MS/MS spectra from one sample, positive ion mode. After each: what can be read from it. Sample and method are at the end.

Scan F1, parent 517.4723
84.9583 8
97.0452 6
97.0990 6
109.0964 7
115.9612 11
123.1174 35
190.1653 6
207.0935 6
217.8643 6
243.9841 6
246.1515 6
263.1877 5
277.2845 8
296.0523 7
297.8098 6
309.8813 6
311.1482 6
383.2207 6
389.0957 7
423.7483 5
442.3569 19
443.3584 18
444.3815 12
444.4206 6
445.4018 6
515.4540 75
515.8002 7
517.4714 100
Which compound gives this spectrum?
Small ions: 123.1174 C9H15+. Ranked ion formulas (unconfirmed): C33H61N2O2+ (31% of fragment height). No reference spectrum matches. Retention 423 s.

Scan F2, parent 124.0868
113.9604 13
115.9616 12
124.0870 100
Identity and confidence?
Ion formula probably C6H10N3+. This scan alone may not settle the call. Retention 423 s.

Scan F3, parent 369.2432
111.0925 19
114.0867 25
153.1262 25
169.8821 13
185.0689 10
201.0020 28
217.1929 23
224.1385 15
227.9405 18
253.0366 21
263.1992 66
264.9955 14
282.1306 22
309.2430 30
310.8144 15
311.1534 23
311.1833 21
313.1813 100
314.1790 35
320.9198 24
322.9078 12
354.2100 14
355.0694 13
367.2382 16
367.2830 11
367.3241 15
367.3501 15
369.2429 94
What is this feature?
Ion formula probably C24H33O3+. Retention 424 s.

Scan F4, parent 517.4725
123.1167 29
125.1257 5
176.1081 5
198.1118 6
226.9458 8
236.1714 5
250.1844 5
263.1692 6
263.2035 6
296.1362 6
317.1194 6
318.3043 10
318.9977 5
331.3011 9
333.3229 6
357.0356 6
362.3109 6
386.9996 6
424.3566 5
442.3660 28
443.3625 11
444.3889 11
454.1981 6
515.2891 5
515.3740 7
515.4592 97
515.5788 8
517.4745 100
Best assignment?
Small ions: 123.1167 C9H15+. Ranked ion formulas (unconfirmed): C33H61N2O2+ (32% of fragment height). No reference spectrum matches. Retention 424 s.

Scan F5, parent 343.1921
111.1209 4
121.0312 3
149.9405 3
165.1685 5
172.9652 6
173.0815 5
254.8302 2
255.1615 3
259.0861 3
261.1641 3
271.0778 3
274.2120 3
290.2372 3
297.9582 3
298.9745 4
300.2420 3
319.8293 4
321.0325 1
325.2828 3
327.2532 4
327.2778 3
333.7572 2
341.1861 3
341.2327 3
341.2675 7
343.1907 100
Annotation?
The ion is C16H32NaO4S+. This ion alone may not settle the call. Retention 425 s.

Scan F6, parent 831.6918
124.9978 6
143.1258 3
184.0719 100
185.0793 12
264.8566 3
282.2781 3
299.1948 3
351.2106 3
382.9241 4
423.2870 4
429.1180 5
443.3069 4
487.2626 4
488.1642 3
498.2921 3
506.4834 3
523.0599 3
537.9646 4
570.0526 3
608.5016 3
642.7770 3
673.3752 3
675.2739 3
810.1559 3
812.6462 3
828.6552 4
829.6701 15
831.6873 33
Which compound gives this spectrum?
Ion formula probably C47H96N2O7P+. This scan alone may not settle the call. Retention 426 s.
Peaks: m/z 831.6873 C47H96N2O7P+ (precursor) | m/z 184.0719 C5H15NO4P+ | m/z 124.9978 C4HN2O3+

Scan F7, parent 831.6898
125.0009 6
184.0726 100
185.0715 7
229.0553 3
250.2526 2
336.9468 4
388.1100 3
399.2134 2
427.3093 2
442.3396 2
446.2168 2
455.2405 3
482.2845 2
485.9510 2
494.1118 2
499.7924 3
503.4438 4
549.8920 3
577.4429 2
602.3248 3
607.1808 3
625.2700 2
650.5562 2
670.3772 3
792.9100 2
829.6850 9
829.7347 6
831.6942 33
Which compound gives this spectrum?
Ion formula probably C47H96N2O7P+. This scan alone may not settle the call. Retention 427 s.
Peaks: m/z 831.6942 C47H96N2O7P+ (precursor) | m/z 184.0726 C5H15NO4P+

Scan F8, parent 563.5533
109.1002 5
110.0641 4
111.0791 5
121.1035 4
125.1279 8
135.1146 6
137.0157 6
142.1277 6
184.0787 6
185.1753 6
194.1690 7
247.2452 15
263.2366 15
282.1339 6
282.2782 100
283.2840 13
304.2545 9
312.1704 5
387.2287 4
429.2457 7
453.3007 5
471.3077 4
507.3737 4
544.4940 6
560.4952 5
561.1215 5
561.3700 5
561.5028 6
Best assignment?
The ion is C36H71N2O2+. This scan alone may not settle the call. Retention 434 s.
Peaks: m/z 282.2782 C18H36NO+ | m/z 263.2366 C18H31O+ | m/z 109.1002 C8H13+

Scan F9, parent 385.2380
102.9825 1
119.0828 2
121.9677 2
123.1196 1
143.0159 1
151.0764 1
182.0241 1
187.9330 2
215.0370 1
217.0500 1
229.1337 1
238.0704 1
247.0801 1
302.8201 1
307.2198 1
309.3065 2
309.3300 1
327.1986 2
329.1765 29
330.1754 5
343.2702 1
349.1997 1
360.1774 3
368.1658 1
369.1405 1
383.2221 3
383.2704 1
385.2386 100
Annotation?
Ion formula probably C24H33O4+. Retention 435 s.
Peaks: m/z 385.2386 C24H33O4+ (precursor) | m/z 329.1765 C20H25O4+ loss of C4H8

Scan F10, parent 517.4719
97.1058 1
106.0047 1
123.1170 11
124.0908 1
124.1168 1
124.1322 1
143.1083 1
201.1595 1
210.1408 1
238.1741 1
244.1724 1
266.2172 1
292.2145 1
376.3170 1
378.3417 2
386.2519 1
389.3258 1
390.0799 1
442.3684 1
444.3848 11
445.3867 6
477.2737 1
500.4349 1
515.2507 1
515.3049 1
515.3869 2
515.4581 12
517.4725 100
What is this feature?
Small ions: 123.1170 C9H15+. Ranked ion formulas (unconfirmed): C33H61N2O2+ (48% of fragment height). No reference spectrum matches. Retention 435 s.

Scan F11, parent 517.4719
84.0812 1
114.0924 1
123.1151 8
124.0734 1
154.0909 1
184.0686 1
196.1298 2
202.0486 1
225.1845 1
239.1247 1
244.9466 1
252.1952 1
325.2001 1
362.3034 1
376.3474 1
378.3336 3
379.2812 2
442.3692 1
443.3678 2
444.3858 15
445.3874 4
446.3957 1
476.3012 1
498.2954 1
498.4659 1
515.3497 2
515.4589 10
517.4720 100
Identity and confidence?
Small ions: 114.0924 C6H12NO+, 84.0812 C5H10N+. No formula scored well. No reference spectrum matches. Retention 436 s.

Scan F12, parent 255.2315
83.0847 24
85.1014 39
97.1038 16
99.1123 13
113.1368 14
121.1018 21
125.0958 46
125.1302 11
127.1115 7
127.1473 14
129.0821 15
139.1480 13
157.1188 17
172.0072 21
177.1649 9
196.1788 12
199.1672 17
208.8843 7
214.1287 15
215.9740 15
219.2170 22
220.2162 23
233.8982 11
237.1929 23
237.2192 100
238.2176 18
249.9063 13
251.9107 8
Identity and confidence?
Ion C16H31O2+, likely [M+H]+ of C16H30O2; structure open. Retention 436 s.

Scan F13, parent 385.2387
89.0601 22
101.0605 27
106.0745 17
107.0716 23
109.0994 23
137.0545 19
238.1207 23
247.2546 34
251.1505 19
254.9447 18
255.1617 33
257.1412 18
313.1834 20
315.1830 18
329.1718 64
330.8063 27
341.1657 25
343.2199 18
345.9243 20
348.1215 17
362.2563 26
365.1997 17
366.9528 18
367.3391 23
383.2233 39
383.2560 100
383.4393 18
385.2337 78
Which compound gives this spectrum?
Small ions: 101.0605 C5H9O2+, 89.0601 C4H9O2+. Commonly read as 89.0601 (polyethylene glycol unit), though other structures fit. No formula scored well. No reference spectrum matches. Retention 438 s.

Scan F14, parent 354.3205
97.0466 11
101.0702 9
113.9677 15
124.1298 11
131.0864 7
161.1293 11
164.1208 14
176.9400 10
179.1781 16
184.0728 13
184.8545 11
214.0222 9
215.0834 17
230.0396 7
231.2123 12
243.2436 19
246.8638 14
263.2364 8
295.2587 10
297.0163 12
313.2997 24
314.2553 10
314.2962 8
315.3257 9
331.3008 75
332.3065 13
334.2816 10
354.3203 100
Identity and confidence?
Small ions: 131.0864 C10H11+, 101.0702 C4H9N2O+. No formula scored well. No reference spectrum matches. Retention 439 s.

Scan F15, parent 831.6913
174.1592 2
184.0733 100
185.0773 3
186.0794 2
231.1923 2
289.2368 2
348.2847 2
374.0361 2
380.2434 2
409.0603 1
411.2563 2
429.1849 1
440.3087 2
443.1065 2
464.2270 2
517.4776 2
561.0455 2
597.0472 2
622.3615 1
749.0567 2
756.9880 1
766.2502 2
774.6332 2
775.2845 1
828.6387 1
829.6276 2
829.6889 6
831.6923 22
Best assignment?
Ion C47H96N2O7P+, likely [M+H]+ of C47H95N2O7P; structure open. Retention 442 s.
Peaks: m/z 184.0733 C5H15NO4P+

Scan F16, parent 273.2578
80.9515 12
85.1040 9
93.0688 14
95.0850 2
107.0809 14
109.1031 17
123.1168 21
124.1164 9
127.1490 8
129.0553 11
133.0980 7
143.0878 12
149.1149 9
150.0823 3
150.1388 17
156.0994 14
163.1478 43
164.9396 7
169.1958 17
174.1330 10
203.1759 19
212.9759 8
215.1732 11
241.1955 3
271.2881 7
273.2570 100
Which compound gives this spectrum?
The ion is C20H33+. Retention 445 s.

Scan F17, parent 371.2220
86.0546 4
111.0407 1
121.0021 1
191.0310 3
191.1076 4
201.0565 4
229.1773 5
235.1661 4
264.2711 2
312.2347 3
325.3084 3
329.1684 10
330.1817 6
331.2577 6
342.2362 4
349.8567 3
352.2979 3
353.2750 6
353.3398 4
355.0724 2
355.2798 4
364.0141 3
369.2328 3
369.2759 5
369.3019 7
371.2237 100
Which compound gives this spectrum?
Ion formula probably C23H31O4+. This scan alone may not settle the call. Retention 446 s.

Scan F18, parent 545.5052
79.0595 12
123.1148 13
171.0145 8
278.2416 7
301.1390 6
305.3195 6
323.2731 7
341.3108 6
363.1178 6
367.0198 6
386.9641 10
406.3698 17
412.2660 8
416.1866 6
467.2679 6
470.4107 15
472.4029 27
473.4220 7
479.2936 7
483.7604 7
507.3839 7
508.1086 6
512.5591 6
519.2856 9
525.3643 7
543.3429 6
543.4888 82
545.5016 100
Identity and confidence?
Ranked ion formulas (unconfirmed): C35H65N2O2+ (37% of fragment height). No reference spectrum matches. Retention 447 s.

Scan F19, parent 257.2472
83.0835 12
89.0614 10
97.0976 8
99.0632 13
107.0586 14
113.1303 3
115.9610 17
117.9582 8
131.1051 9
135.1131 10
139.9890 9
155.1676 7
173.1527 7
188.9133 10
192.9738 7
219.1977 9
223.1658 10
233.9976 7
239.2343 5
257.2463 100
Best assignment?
Ion C16H33O2+, likely [M+H]+ of C16H32O2; structure open. Retention 448 s.

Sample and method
Species: Homo sapiens
Mass spectrometer: maXis
Sample metadata: dentition stage: Mixed; material: saliva; clinical group: severe dental caries; extract: methanol-water (4:1); method: C18 reverse phase, ESI positive, maXis
Title: Children Saliva
